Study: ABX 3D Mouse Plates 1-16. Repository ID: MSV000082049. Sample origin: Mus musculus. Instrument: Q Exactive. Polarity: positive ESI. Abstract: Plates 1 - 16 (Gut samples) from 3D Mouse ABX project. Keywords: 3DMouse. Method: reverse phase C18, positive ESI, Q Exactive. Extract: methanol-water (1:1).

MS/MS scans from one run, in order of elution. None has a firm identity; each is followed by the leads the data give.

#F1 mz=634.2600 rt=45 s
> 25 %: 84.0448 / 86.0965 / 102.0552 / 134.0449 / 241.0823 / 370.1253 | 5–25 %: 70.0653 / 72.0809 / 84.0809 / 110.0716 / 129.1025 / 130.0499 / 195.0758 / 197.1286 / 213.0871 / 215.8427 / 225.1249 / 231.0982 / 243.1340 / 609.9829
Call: Fragments with one fitting formula: 130.0499 C5H8NO3+, 110.0716 C5H8N3+, 102.0552 C4H8NO2+, 86.0965 C5H12N+, 84.0809 C5H10N+, 84.0448 C4H6NO+, 72.0809 C4H10N+, 70.0653 C4H8N+. Commonly read as 86.0965 (leucine or isoleucine immonium), 84.0448 (glutamate or glutamine fragment), though other structures fit.

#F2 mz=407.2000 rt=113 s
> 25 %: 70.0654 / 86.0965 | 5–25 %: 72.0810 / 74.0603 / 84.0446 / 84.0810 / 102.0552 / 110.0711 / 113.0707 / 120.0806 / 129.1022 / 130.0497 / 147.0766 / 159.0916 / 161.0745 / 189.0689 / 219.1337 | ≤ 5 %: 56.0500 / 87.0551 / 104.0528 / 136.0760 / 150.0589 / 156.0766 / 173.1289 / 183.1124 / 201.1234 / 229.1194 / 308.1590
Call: Fragments with one fitting formula: 159.0916 C10H11N2+, 147.0766 C5H11N2O3+, 130.0497 C5H8NO3+, 120.0806 C8H10N+, 113.0707 C5H9N2O+, 110.0711 C5H8N3+, 102.0552 C4H8NO2+, 86.0965 C5H12N+, 84.0810 C5H10N+, 84.0446 C4H6NO+, 74.0603 C3H8NO+, 72.0810 C4H10N+, 70.0654 C4H8N+. Commonly read as 120.0806 (phenylalanine immonium), 110.0711 (histidine immonium), 86.0965 (leucine or isoleucine immonium), though other structures fit. Ranked ion formulas (unconfirmed): C21H31N2O4S+ (score 0.37, explains 88%).

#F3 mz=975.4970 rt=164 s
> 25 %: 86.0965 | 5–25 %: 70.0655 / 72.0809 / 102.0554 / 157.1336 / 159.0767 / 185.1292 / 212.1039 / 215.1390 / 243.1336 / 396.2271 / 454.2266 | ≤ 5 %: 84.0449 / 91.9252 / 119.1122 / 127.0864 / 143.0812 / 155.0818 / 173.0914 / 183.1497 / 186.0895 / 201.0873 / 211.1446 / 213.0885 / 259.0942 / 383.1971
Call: Ion formula probably C53H67N8O10+. (p = 0.54).
Assigned peaks: m/z 70.0655 C4H8N+; m/z 72.0809 C4H10N+; m/z 84.0449 C4H6NO+; m/z 86.0965 C5H12N+; m/z 102.0554 C4H8NO2+; m/z 127.0864 C6H11N2O+; m/z 143.0812 C6H11N2O2+; m/z 155.0818 C7H11N2O2+; m/z 157.1336 C8H17N2O+; m/z 159.0767 C6H11N2O3+; m/z 173.0914 C7H13N2O3+; m/z 183.1497 C10H19N2O+; m/z 185.1292 C9H17N2O2+; m/z 201.0873 C8H13N2O4+; m/z 211.1446 C11H19N2O2+; m/z 212.1039 C9H14N3O3+; m/z 213.0885 C10H9N6+; m/z 215.1390 C10H19N2O3+; m/z 243.1336 C11H19N2O4+; m/z 259.0942 C11H11N6O2+

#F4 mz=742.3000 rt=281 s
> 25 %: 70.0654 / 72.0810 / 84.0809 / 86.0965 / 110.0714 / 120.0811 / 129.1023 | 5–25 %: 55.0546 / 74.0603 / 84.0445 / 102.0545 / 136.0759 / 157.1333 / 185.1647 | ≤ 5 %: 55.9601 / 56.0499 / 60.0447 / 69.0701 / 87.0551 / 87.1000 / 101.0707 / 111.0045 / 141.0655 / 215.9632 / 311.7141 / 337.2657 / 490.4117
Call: Fragments with one fitting formula: 136.0759 C8H10NO+, 120.0811 C8H10N+, 110.0714 C5H8N3+, 102.0545 C4H8NO2+, 86.0965 C5H12N+, 84.0809 C5H10N+, 84.0445 C4H6NO+, 74.0603 C3H8NO+, 72.0810 C4H10N+, 70.0654 C4H8N+, 55.0546 C4H7+. Commonly read as 120.0811 (phenylalanine immonium), 110.0714 (histidine immonium), 86.0965 (leucine or isoleucine immonium), though other structures fit. Ranked ion formulas (unconfirmed): C28H48N5O18+ (score 0.15, explains 95%).

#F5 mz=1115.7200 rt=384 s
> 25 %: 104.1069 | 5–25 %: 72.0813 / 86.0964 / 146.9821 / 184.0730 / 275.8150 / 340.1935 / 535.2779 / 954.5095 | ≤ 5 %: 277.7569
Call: Fragments with one fitting formula: 104.1069 C5H14NO+, 86.0964 C5H12N+, 72.0813 C4H10N+. Commonly read as 104.1069 (choline), though other structures fit.

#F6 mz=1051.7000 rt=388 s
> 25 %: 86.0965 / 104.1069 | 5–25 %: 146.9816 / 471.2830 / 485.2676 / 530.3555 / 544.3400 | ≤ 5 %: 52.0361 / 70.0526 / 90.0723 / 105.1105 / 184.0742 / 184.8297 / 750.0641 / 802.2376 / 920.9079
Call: Fragments with one fitting formula: 104.1069 C5H14NO+, 86.0965 C5H12N+. Commonly read as 104.1069 (choline), though other structures fit.
